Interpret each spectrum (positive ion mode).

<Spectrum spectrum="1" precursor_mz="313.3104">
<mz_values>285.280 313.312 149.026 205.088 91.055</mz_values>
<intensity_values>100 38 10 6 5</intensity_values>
<ion>"C18H37O2+" "C20H41O2+ precursor" "" "" ""</ion>
</Spectrum>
Ion formula probably C20H41O2+. A better scan would help confirm this. Confidence 0.76. It comes off at 25.4 min.
Chance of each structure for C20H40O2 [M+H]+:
ethyl stearate, CCCCCCCCCCCCCCCCCC(=O)OCC, p=14%
none of these, p=86%

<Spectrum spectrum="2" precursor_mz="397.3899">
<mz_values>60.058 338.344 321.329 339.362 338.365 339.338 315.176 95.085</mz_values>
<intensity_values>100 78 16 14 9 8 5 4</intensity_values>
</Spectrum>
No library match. Ranked ion formulas (unconfirmed): C23H49N4O+ (94% of fragment height). It comes off at 25.7 min.

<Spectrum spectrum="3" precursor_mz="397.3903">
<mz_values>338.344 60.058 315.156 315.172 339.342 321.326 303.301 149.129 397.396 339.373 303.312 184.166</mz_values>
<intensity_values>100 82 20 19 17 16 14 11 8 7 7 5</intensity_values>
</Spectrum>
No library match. Ranked ion formulas (unconfirmed): C23H49N4O+ (56% of fragment height). It comes off at 25.8 min.

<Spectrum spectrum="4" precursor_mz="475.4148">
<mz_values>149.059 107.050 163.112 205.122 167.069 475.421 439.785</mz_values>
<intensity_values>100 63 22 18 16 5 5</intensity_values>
<ion>"C9H9O2+" "C7H7O+" "C11H15O+" "C13H17O2+" "" "C31H55O3+ precursor" ""</ion>
</Spectrum>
Tentatively octadecyl 3-(3-tert-butyl-4-hydroxyphenyl)propanoate, CCCCCCCCCCCCCCCCCCOC(=O)CCc1ccc(O)c(C(C)(C)C)c1 or a related isomer (C31H54O3, [M+H]+). Likely class: Fatty Acyls. Confidence 0.52. It comes off at 28.4 min.
Chance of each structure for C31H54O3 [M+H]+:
octadecyl 3-(3-tert-butyl-4-hydroxyphenyl)propanoate, CCCCCCCCCCCCCCCCCCOC(=O)CCc1ccc(O)c(C(C)(C)C)c1, p=43%
tetradecyl 3-(3,5-ditert-butyl-4-hydroxyphenyl)propanoate, CCCCCCCCCCCCCCOC(=O)CCc1cc(C(C)(C)C)c(O)c(C(C)(C)C)c1, p=4%
none of these, p=53%

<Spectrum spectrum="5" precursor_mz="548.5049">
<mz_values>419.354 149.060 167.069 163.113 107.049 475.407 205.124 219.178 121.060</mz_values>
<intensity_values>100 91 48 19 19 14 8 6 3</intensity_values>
<ion>"C27H47O3+" "C9H9O2+" "C9H11O3+" "C11H15O+" "C7H7O+" "" "C13H17O2+" "" ""</ion>
</Spectrum>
[M+NH4]+ of C35H62O3; probably Irganox 1076, CCCCCCCCCCCCCCCCCCOC(=O)CCc1cc(C(C)(C)C)c(O)c(C(C)(C)C)c1 or a near isomer. Likely class: Fatty Acyls. Confidence 0.75. It comes off at 29.3 min.
Chance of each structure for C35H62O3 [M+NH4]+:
Irganox 1076, CCCCCCCCCCCCCCCCCCOC(=O)CCc1cc(C(C)(C)C)c(O)c(C(C)(C)C)c1, p=75%
octadecyl 3-(2,3-ditert-butyl-4-hydroxyphenyl)propanoate, CCCCCCCCCCCCCCCCCCOC(=O)CCc1ccc(O)c(C(C)(C)C)c1C(C)(C)C, p=3%
none of these, p=22%

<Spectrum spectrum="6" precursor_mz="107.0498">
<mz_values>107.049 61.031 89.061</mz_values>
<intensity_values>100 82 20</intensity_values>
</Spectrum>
Ion formula probably C7H7O+. May be an in-source fragment. It comes off at 29.4 min.

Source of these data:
Organism or sample type: Aspergillus sydowii
Mass spectrometer: TripleTOF 5600
Sample metadata: strain: EXF-12860; time: 4 days; treatment: 1 M NaCl (optimal); material: culture supernatant; method: TripleTOF 5600+ positive, Phenyl-Hexyl nanoLC
Data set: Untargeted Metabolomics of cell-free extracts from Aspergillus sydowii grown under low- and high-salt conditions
Tags: untargeted metabolomics, exometabolome, aspergillus
